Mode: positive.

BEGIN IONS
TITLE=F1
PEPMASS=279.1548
244.114 18
225.123 54 C11H17N2O3+ (3 H2O lost)
216.123 35 C10H18NO4+ (CH5NO2 lost)
208.096 14 C11H14NO3+ (H9NO3 lost)
207.112 10 C11H15N2O2+ (H8O4 lost)
200.126 15
198.115 26
186.111 12
180.103 54
172.099 11
168.102 14 C9H14NO2+ (C2H9NO4 lost)
164.107 27 C10H14NO+ (CH9NO5 lost)
156.103 15
154.087 12
150.091 17 C9H12NO+ (C2H11NO5 lost)
147.111 20
140.108 9
136.074 12
133.097 25 C5H13N2O2+ (C6H10O4 lost)
130.085 91 C6H12NO2+ (C5H11NO4 lost)
129.073 12
128.071 29 C6H10NO2+ (C5H13NO4 lost)
116.071 50 C5H10NO2+ (C6H13NO4 lost)
115.087 12 C5H11N2O+ (C6H12O5 lost)
114.090 16
102.091 47 C5H12NO+ (C6H11NO5 lost)
96.047 17
84.082 100
END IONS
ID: C11H23N2O6+; most likely C11H22N2O6 as [M+H]+. No structure assigned. Retention 0.2 min.
Candidates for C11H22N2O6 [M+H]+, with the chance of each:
- NC(CCCCNCC(=O)C(O)C(O)CO)C(=O)O: 0.33
- NC(CCCCNCC1(O)OCC(O)C1O)C(=O)O: 0.26
- none of these: 0.41

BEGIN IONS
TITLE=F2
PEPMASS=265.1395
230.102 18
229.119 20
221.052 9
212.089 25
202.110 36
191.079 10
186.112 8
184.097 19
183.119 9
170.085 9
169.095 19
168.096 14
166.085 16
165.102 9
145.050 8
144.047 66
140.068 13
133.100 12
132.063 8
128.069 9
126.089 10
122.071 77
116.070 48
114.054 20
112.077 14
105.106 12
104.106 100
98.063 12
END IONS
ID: Tentative composition C10H21N2O6+. This scan alone may not settle the call. Retention 0.2 min.

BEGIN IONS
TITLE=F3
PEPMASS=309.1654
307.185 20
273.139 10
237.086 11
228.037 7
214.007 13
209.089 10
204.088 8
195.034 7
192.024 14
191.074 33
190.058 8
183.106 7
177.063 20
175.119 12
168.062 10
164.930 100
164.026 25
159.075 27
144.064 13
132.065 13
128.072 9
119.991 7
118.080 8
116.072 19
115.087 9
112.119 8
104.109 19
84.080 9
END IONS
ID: Composition C12H25N2O7+; not identified further. This scan alone may not settle the call. Much of the strong signal is not assigned to this ion. Retention 0.2 min.

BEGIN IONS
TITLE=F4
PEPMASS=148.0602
148.061 6 precursor
133.034 7
130.047 5
119.051 20
118.037 7
115.020 7
113.023 8 C5H5O3+ (H2O + NH3 lost)
102.055 30 C4H8NO2+ (CH2O2 lost)
94.067 9
93.070 9
85.086 15
85.044 7
85.030 9
84.081 71
84.045 100 C4H6NO+ (CH2O2 + H2O lost)
END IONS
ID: C5H9NO4, seen as [M+H]+; assigned to glutamic acid, NC(CCC(=O)O)C(=O)O. This scan alone may not settle the call. Retention 0.3 min.
Candidates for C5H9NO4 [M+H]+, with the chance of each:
- glutamic acid, NC(CCC(=O)O)C(=O)O: 0.92
- none of these: 0.08

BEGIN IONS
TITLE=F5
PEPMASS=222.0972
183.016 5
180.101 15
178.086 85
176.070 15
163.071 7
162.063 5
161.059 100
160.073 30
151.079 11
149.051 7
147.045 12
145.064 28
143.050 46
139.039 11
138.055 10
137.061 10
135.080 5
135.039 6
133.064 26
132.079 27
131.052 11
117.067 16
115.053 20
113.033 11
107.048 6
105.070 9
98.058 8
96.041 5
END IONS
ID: Composition C8H16NO6+; not identified further. This scan alone may not settle the call. Much of the strong signal is not assigned to this ion. Retention 0.3 min.

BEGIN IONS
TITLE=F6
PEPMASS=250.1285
232.114 7
214.105 11
204.124 4 C9H18NO4+ (CH2O2 lost)
196.098 3
192.051 5
188.056 7
187.116 11
186.112 100 C9H16NO3+ (CH2O2 + H2O lost)
184.095 5
169.105 4
168.101 43 C9H14NO2+ (CH6O4 lost)
166.087 8
162.078 10
153.040 6 C4H9O6+ (C6H11N lost)
150.097 5
148.064 5
140.105 5
138.090 7
137.046 29
136.061 9 C4H10NO4+ (C6H10O2 lost)
131.057 14
128.074 3
124.079 10
119.033 4 C4H7O4+ (C6H13NO2 lost)
110.037 4
96.083 5
87.031 6
86.097 5 C5H12N+ (C5H8O6 lost)
END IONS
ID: Tentative composition C10H20NO6+. Retention 0.3 min.
Candidates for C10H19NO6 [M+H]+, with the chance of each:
- CC(C)C(NCC(=O)C(O)C(O)CO)C(=O)O: 0.41
- none of these: 0.59

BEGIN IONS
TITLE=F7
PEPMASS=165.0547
149.108 6
149.046 9
147.045 9
124.051 8
123.043 42 C7H7O2+ (C2H2O lost)
120.055 17
119.051 38
118.039 4
109.072 5
108.067 7
107.026 4
104.056 5
103.054 20 C8H7+ (CH2O3 lost)
102.049 5
97.056 5
96.053 21
95.110 5
95.049 100 C6H7O+ (C3H2O2 lost)
94.046 14
91.055 41 C7H7+ (C2H2O3 lost)
91.032 8
81.071 6
78.044 7
77.038 7 C6H5+ (C3H4O3 lost)
END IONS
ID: Composition C9H9O3+; not identified further. This scan alone may not settle the call. Retention 0.4 min.

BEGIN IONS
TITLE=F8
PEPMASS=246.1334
219.029 14
201.131 10
200.128 100 C10H18NO3+ (CH2O2 lost)
183.123 14
182.117 55 C10H16NO2+ (CH2O2 + H2O lost)
164.106 21 C10H14NO+ (CH6O4 lost)
162.090 12 C10H12NO+ (CH8O4 lost)
158.116 12
154.120 10
144.067 10
140.069 9
138.127 8 C9H16N+ (C2H4O5 lost)
138.055 8
136.113 17 C9H14N+ (C2H6O5 lost)
136.077 15
130.120 8
130.057 10
129.056 17
128.106 18 C7H14NO+ (C4H6O4 lost)
128.070 20 C6H10NO2+ (C5H10O3 lost)
122.095 21
116.071 14 C5H10NO2+ (C6H10O3 lost)
111.045 13
110.059 10
95.072 8
94.065 12 C6H8N+ (C5H12O5 lost)
87.030 8
84.045 12 C4H6NO+ (C7H14O4 lost)
END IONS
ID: [M+H]+ of C11H19NO5; a weak lead is CC(C)CC(C(=O)O)N1CC(O)CC1C(=O)O or something close to it. Likely class: Carboxylic acids and derivatives. Retention 0.4 min.
Candidates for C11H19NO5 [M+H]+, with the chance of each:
- CC(C)CC(C(=O)O)N1CC(O)CC1C(=O)O: 0.42
- CC(=O)C(CCC(=O)O)NC(C(=O)O)C(C)C (in silico): 0.03
- none of these: 0.55

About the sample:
Species: Mus musculus
Acquired on: impact
Health: healthy
Method: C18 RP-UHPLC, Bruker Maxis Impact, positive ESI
Material: caecum tissue
Extract: methanol-water (1:1)
Dataset: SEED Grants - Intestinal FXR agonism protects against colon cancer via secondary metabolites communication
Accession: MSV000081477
